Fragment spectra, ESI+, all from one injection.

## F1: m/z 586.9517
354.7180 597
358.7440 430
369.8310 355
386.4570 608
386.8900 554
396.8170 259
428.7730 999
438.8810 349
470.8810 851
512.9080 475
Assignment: Reads as inorganic or metal-containing ion. (p = 0.65). Elutes at 2547 s.

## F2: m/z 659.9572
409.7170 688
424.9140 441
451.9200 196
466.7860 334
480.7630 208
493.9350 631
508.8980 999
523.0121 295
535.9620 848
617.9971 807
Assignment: Reads as inorganic or metal-containing ion. (p = 0.65). Elutes at 2547 s.

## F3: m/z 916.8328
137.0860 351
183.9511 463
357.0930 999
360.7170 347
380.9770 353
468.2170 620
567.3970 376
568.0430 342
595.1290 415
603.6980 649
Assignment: Tentative composition C58H110NO6+. Much of the strong signal is not assigned to this ion. Elutes at 2548 s.

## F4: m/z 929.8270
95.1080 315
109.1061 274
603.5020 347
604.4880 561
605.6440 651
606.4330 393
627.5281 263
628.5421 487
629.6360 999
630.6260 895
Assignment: Tentative composition C58H109N2O6+. This ion alone may not settle the call. Elutes at 2548 s.

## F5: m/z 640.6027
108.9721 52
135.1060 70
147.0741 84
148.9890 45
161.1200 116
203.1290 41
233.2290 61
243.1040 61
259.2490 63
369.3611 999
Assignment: Tentative composition C43H78NO2+. Elutes at 2551 s.

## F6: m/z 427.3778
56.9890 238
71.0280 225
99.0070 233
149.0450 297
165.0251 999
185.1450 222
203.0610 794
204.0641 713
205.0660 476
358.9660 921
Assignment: Ion formula C26H51O4+; adduct and structure open. This scan alone may not settle the call. Much of the strong signal is not assigned to this ion. Elutes at 2551 s.

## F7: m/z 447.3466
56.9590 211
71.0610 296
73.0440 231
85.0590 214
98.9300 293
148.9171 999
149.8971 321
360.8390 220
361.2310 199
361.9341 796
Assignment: Tentative composition C28H47O4+. Much of the strong signal is not assigned to this ion. Elutes at 2552 s.

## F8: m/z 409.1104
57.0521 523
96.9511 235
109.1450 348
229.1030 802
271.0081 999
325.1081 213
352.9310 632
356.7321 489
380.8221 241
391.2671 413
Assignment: Tentative composition C17H22NaO10+. Elutes at 2552 s.

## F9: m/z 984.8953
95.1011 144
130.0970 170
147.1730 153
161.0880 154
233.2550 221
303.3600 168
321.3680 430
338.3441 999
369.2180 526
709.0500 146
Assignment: Tentative composition C63H118NO6+. Elutes at 2552 s.

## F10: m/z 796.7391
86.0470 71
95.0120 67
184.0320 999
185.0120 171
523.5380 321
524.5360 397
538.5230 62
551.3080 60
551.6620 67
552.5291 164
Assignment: Tentative composition C49H98NO6+. Elutes at 2554 s.

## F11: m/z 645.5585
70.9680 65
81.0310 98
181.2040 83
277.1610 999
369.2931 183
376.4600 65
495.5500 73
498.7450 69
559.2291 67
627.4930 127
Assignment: Tentative composition C43H74NaO2+. This ion alone may not settle the call. Elutes at 2554 s.

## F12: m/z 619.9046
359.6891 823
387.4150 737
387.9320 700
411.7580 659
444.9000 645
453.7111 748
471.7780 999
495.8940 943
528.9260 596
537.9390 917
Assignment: Reads as inorganic or metal-containing ion. (p = 0.65). Elutes at 2554 s.

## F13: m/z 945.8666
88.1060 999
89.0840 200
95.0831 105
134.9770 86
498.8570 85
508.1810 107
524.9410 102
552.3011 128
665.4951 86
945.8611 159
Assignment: Tentative composition C60H114NO6+. The selected precursor is its M+1 isotope peak. Elutes at 2554 s.

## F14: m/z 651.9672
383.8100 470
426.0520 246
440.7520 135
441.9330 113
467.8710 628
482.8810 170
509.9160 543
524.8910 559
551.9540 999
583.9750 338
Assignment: Reads as inorganic or metal-containing ion. (p = 0.65). Elutes at 2554 s.

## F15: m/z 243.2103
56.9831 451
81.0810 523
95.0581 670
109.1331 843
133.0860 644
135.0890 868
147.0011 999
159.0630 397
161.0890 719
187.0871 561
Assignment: Unassigned. Elutes at 2554 s.

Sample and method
Organism or sample type: Homo sapiens
Instrument: Orbitrap Eclipse
Material: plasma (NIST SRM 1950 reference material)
Method: MS/MS in quadrupole linear ion trap
Project: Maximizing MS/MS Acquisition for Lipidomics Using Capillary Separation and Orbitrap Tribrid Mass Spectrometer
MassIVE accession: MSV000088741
